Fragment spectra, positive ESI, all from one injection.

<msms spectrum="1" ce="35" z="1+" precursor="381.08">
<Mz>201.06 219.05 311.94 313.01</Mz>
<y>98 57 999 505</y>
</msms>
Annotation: Reads as inorganic or metal-containing ion. A better scan would help confirm this. Observed at 455 s.

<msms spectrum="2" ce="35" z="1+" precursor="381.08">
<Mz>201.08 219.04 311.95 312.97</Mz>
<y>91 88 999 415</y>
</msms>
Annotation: Reads as inorganic or metal-containing ion. Observed at 457 s.

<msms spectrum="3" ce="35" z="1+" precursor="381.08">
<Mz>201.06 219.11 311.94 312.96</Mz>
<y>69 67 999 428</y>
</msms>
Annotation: Reads as inorganic or metal-containing ion. Observed at 459 s.

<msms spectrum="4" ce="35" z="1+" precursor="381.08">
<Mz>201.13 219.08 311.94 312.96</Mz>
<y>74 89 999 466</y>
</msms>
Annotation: Reads as inorganic or metal-containing ion. Observed at 462 s.

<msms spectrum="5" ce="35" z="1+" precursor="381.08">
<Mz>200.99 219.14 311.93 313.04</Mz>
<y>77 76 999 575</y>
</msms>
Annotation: Reads as inorganic or metal-containing ion. A better scan would help confirm this. Observed at 464 s.

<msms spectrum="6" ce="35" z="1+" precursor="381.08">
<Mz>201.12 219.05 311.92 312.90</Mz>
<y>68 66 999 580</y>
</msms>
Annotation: Reads as inorganic or metal-containing ion. Observed at 466 s.

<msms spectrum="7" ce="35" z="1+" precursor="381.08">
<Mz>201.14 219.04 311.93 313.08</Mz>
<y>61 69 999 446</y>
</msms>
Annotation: Reads as inorganic or metal-containing ion. A better scan would help confirm this. Observed at 468 s.

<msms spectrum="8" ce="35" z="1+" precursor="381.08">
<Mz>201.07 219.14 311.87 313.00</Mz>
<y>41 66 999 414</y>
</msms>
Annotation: Reads as inorganic or metal-containing ion. A better scan would help confirm this. Observed at 469 s.

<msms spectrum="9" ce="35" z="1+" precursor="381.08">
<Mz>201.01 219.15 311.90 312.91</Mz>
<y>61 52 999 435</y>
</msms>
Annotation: Reads as inorganic or metal-containing ion. Observed at 471 s.

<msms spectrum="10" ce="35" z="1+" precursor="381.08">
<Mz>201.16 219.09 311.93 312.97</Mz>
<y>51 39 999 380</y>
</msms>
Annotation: Reads as inorganic or metal-containing ion. Observed at 473 s.

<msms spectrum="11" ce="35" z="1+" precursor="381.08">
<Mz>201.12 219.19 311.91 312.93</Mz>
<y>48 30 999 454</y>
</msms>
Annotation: Reads as inorganic or metal-containing ion. A better scan would help confirm this. Observed at 475 s.

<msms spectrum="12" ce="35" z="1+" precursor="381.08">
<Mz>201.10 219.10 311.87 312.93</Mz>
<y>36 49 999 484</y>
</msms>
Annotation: Reads as inorganic or metal-containing ion. Observed at 477 s.

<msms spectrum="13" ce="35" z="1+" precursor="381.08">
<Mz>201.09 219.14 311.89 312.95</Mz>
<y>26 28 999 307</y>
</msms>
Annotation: Reads as inorganic or metal-containing ion. A better scan would help confirm this. Observed at 479 s.

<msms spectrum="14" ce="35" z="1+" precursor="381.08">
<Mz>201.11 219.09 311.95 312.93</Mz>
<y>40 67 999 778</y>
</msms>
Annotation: Reads as inorganic or metal-containing ion. Observed at 481 s.

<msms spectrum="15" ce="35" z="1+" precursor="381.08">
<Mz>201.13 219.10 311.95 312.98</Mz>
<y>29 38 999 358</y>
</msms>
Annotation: Reads as inorganic or metal-containing ion. Observed at 485 s.

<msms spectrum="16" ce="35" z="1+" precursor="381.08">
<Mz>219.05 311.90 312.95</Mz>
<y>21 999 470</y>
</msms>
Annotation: Reads as inorganic or metal-containing ion. A better scan would help confirm this. Observed at 487 s.

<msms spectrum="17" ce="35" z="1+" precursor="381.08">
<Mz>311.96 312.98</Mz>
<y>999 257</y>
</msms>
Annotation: Reads as inorganic or metal-containing ion. Observed at 489 s.

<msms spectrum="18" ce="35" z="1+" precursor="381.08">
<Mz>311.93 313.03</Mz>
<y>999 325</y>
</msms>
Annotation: Reads as inorganic or metal-containing ion. A better scan would help confirm this. Observed at 491 s.

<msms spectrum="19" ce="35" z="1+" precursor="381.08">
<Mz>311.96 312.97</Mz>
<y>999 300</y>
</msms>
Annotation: Reads as inorganic or metal-containing ion. A better scan would help confirm this. Observed at 493 s.

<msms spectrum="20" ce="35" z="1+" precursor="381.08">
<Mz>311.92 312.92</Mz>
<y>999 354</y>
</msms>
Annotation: Reads as inorganic or metal-containing ion. Observed at 495 s.

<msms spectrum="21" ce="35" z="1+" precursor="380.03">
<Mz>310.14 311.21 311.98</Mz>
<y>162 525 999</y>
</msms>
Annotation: Reads as inorganic or metal-containing ion. A better scan would help confirm this. Observed at 600 s.

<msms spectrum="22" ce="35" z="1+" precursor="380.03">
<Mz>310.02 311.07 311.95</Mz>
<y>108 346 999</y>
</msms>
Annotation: Reads as inorganic or metal-containing ion. Observed at 608 s.

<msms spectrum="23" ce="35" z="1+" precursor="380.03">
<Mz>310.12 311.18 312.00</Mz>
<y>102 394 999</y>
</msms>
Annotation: Reads as inorganic or metal-containing ion. A better scan would help confirm this. Observed at 613 s.

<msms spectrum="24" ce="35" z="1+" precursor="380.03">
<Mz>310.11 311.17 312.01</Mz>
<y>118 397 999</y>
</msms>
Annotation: Reads as inorganic or metal-containing ion. A better scan would help confirm this. Observed at 615 s.

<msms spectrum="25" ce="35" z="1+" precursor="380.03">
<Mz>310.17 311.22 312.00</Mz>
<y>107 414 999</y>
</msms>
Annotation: Reads as inorganic or metal-containing ion. A better scan would help confirm this. Observed at 621 s.

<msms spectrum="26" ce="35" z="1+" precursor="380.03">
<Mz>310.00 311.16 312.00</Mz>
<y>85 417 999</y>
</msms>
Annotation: Reads as inorganic or metal-containing ion. A better scan would help confirm this. Observed at 625 s.

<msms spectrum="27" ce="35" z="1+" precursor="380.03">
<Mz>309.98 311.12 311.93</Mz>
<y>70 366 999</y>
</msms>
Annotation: Reads as inorganic or metal-containing ion. Observed at 632 s.

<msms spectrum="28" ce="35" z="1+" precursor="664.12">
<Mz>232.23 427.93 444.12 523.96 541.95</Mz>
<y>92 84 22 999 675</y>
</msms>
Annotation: Reads as inorganic or metal-containing ion. Observed at 639 s.

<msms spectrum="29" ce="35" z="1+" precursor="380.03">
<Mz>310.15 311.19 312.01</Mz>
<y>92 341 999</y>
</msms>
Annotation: Reads as inorganic or metal-containing ion. A better scan would help confirm this. Observed at 679 s.

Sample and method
Species named by the depositors: Spinacia oleracea
Acquired on: LTQ-FT (Thermo Fisher Scientific)
Sample: tissue: leaf; cultivar: Nihon; organism: Spinacia oleracea; treatment: UV cut film
Accession: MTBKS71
